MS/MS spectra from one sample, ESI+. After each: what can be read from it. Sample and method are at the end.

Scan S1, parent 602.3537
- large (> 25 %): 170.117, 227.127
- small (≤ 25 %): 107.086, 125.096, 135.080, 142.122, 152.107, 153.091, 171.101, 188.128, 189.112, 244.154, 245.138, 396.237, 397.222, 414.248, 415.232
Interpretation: Fragments with one fitting formula: 170.117 C9H16NO2+, 152.107 C9H14NO+, 142.122 C8H16NO+, 135.080 C9H11O+, 125.096 C8H13O+, 107.086 C8H11+. Formula: undetermined. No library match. Eluted at 271 s.

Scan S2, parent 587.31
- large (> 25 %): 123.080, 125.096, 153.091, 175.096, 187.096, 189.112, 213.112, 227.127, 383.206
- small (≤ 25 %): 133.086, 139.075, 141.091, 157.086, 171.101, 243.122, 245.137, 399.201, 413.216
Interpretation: Fragments with one fitting formula: 171.101 C9H15O3+, 157.086 C8H13O3+, 141.091 C8H13O2+, 133.086 C6H13O3+, 125.096 C8H13O+, 123.080 C8H11O+. Formula: undetermined. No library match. Eluted at 271 s.

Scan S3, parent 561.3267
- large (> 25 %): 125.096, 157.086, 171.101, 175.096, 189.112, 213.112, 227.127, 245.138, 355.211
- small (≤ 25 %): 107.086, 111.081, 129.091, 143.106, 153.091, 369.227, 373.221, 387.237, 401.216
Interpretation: Fragments with one fitting formula: 157.086 C8H13O3+, 143.106 C8H15O2+, 129.091 C7H13O2+, 125.096 C8H13O+, 111.081 C7H11O+, 107.086 C8H11+. Formula: undetermined. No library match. Eluted at 272 s.

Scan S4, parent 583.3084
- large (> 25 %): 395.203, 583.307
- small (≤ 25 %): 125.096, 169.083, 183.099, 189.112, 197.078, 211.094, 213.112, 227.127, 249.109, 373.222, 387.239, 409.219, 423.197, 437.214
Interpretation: Fragments with one fitting formula: 125.096 C8H13O+. Formula: undetermined. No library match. Eluted at 272 s.

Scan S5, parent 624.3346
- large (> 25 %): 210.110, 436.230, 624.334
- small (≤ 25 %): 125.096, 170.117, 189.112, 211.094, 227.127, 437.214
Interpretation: Fragments with one fitting formula: 170.117 C9H16NO2+, 125.096 C8H13O+. Formula: undetermined. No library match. Eluted at 272 s.

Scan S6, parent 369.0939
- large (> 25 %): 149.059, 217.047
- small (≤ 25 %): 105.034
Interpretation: Formula: undetermined. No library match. Eluted at 273 s.

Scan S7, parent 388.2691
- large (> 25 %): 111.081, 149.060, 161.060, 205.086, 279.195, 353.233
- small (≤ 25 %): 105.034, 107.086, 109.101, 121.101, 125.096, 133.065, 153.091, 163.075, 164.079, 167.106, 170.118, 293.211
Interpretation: Fragments with one fitting formula: 170.118 C9H16NO2+, 125.096 C8H13O+, 121.101 C9H13+, 111.081 C7H11O+, 109.101 C8H13+, 107.086 C8H11+. Formula: undetermined. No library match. Eluted at 275 s.

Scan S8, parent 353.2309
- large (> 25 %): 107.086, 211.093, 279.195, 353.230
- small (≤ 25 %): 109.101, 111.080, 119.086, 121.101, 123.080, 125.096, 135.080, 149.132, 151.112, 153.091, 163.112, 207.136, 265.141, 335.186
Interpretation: Fragments with one fitting formula: 163.112 C11H15O+, 153.091 C9H13O2+, 151.112 C10H15O+, 149.132 C11H17+, 125.096 C8H13O+, 123.080 C8H11O+, 121.101 C9H13+, 119.086 C9H11+, 111.080 C7H11O+, 109.101 C8H13+, 107.086 C8H11+. Formula: undetermined. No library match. Eluted at 276 s.

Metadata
The study covers: Homo sapiens, Felis catus
Instrument: qExactive
Run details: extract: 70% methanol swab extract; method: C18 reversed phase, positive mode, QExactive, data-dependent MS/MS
Data set: Fermentation Festival Samples GNPS
